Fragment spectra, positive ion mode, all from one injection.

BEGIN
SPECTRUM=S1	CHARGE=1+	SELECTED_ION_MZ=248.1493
57.034 8 "C3H5O+"
69.034 8 "C4H5O+"
70.066 16 "C4H8N+"
71.050 36 "C4H7O+"
84.044 11 "C4H6NO+"
84.081 13 "C5H10N+"
85.028 11 "C4H5O2+"
86.096 13 "C5H12N+"
97.028 11 "C5H5O2+"
99.044 10 "C5H7O2+"
100.076 13 "C5H10NO+"
101.060 39 "C5H9O2+"
112.075 27 "C6H10NO+"
118.086 14 "C5H12NO2+"
126.078 68
130.086 58 "C6H12NO2+"
142.086 10 "C7H12NO2+"
160.098 8 "C7H14NO3+ (C4H8O2 lost)"
174.901 7
202.143 13 "C10H20NO3+ (CH2O2 lost)"
212.128 12 "C11H18NO3+ (2 H2O lost)"
230.081 8
230.139 100 "C11H20NO4+ (H2O lost)"
231.143 7
248.152 48
END
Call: Ion C11H22NO5+, likely [M+H]+ of C11H21NO5; structure open. Estimated probability 0.84. RT = 0.4 min

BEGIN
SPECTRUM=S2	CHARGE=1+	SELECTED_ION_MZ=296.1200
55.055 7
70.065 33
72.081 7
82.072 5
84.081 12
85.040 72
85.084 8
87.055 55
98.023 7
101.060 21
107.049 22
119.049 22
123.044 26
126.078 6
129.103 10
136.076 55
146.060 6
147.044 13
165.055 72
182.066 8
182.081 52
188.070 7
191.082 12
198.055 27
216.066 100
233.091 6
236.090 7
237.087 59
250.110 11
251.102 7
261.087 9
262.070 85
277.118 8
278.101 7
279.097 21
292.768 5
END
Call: Fragments with one fitting formula: 136.076 C8H10NO+, 129.103 C6H13N2O+, 123.044 C7H7O2+, 107.049 C7H7O+, 101.060 C5H9O2+, 98.023 C4H4NO2+, 87.055 C3H7N2O+, 85.040 C3H5N2O+, 84.081 C5H10N+, 72.081 C4H10N+, 70.065 C4H8N+, 55.055 C4H7+. Often a marker: 136.076 (tyrosine immonium), 70.065 (proline immonium); isomers are possible. RT = 0.4 min

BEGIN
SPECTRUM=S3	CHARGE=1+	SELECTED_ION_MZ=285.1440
55.055 3 "C4H7+"
69.034 3 "C4H5O+"
70.065 16 "C4H8N+"
84.081 3 "C5H10N+"
101.060 12 "C5H9O2+"
110.071 30
116.071 3 "C5H10NO2+"
131.947 3
149.071 4 "C8H9N2O+"
167.082 15 "C8H11N2O2+"
185.093 7 "C8H13N2O3+"
221.044 4
225.123 6 "C11H17N2O3+ (C2H4O2 lost)"
231.114 4
253.070 3
253.115 5
267.107 4
267.133 23 "C13H19N2O4+ (H2O lost)"
285.144 100 "precursor"
END
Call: Tentative composition C13H21N2O5+. Another ion of the same compound would help confirm this. Estimated probability 0.78. RT = 0.4 min

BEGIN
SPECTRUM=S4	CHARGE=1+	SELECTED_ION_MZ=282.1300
50.907 3
55.055 4 "C4H7+"
69.039 3
70.065 4 "C4H8N+"
85.065 3 "C5H9O+"
88.079 3
101.013 4
101.060 5 "C5H9O2+"
108.044 22 "C6H6NO+"
134.099 4
186.113 7 "C9H16NO3+ (C3H5NaO2 lost)"
282.133 100 "precursor"
END
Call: Tentative composition C12H21NNaO5+. Another ion of the same compound would help confirm this. Estimated probability 0.60. RT = 0.5 min

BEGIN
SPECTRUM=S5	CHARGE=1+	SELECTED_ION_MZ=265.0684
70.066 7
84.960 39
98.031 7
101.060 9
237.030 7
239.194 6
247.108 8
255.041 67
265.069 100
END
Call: Fragments with one fitting formula: 101.060 C5H9O2+, 70.066 C4H8N+. RT = 0.6 min

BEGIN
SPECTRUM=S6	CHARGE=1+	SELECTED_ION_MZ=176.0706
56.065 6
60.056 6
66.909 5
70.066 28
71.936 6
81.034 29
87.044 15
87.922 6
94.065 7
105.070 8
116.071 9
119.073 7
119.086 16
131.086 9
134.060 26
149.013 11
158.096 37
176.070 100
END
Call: Ion C10H10NO2+, likely [M+H]+ of C10H9NO2; structure open. RT = 0.6 min

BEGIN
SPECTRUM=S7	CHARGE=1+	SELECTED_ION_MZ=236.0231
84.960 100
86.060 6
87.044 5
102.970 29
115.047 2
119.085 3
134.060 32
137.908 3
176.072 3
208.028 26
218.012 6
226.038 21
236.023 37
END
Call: Neutral losses: CO to 208.028. Fragments with one fitting formula: 86.060 C4H8NO+. RT = 0.7 min

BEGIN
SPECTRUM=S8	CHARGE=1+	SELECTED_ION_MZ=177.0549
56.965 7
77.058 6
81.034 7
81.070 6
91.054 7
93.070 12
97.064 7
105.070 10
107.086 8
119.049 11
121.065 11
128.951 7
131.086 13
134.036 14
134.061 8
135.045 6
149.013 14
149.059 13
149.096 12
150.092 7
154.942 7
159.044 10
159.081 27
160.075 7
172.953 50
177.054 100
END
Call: Tentative composition C10H9O3+. RT = 0.7 min

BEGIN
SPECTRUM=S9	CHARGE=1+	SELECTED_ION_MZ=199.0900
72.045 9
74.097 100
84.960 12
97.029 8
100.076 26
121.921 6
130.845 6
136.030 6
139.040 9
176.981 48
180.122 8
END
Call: Fragments with one fitting formula: 100.076 C5H10NO+, 74.097 C4H12N+, 72.045 C3H6NO+. RT = 0.7 min

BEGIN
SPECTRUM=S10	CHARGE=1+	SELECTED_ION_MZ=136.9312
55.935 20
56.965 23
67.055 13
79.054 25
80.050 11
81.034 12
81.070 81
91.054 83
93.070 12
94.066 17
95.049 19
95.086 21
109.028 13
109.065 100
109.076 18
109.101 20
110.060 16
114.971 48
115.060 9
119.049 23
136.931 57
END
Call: Neutral losses: HPO3 to 56.965. RT = 0.8 min

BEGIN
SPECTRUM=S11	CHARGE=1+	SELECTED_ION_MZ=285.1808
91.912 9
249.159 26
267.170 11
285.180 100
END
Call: Tentative composition C14H25N2O4+. This scan alone may not settle the call. RT = 2.1 min

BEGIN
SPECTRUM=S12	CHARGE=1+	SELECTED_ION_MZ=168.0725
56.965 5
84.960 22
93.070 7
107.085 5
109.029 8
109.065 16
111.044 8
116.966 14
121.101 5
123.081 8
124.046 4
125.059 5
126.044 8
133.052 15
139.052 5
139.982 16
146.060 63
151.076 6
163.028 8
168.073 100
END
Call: Fragments with one fitting formula: 107.085 C8H11+, 93.070 C7H9+. RT = 2.3 min

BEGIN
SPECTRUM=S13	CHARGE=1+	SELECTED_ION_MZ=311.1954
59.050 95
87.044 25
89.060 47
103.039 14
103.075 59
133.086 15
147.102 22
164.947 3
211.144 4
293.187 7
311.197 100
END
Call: Candidate ion formulas, none certain: C16H27N2O4+ (96% of fragment height). The first would be C16H26N2O4 as [M+H]+. If C16H27N2O4+: main product ions: 293.187 C16H25N2O3+, 211.144 C11H19N2O2+, 147.102 C7H15O3+, 103.075 C5H11O2+, 103.039 C4H7O3+, 87.044 C4H7O2+, 59.050 C3H7O+. RT = 2.7 min

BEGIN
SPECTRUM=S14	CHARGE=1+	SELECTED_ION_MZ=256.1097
51.969 3
81.070 6 "C6H9+"
84.081 4 "C5H10N+"
84.960 26
102.091 11 "C5H12NO+"
123.117 12 "C9H15+"
158.928 6
166.042 11 "C9H9ClN+ (C4H10O2 lost)"
167.026 8 "C9H8ClO+ (C4H11NO lost)"
167.049 5
176.939 12
184.053 12 "C9H11ClNO+ (C4H8O lost)"
193.138 9
204.933 8
232.929 33
238.099 100 "C13H17ClNO+ (H2O lost)"
239.102 6
250.937 16
END
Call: [M+H]+ of C13H18ClNO2; best candidate, uncertain: Radafaxine, CC1NC(C)(C)COC1(O)c1cccc(Cl)c1. Estimated probability 0.53. RT = 2.8 min.
Chance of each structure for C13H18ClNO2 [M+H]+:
  Radafaxine, CC1NC(C)(C)COC1(O)c1cccc(Cl)c1 0.53
  hydroxybupropion, CC(NC(C)(C)CO)C(=O)c1cccc(Cl)c1 0.29
  2-(4-chlorophenyl)-3,5,5-trimethylmorpholin-2-ol, CC1NC(C)(C)COC1(O)c1ccc(Cl)cc1 0.09
  not listed 0.09

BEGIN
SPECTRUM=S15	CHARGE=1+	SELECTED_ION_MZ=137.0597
55.935 4
56.965 4
67.055 18 "C5H7+ (C3H2O2 lost)"
79.054 8 "C6H7+ (C2H2O2 lost)"
81.070 36 "C6H9+ (C2O2 lost)"
82.020 4
91.054 25 "C7H7+ (CH2O2 lost)"
93.070 7 "C7H9+ (CO2 lost)"
95.013 4 "C5H3O2+ (C3H6 lost)"
95.049 5 "C6H7O+ (C2H2O lost)"
95.060 4
95.086 30
96.044 9
107.035 5
109.065 32 "C7H9O+ (CO lost)"
109.101 18
114.971 10
120.044 5
122.036 8 "C7H6O2+•"
122.072 6
137.060 100 "precursor"
END
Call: Ion C8H9O2+, likely [M+H]+ of C8H8O2; structure open. Estimated probability 0.78. RT = 3.4 min

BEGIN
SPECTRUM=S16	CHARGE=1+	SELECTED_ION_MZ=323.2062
55.911 6
59.913 7
69.077 7
87.044 100 "C4H7O2+"
101.060 60 "C5H9O2+"
189.964 9
END
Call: Tentative composition C15H31O7+. Another ion of the same compound would help confirm this. Estimated probability 0.64. RT = 3.5 min

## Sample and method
Sample origin: Homo sapiens
MS platform: Q Exactive
Time: 10:00 h
Extract: 80% methanol
Material: saliva
Project: SEED - Saliva Dataset
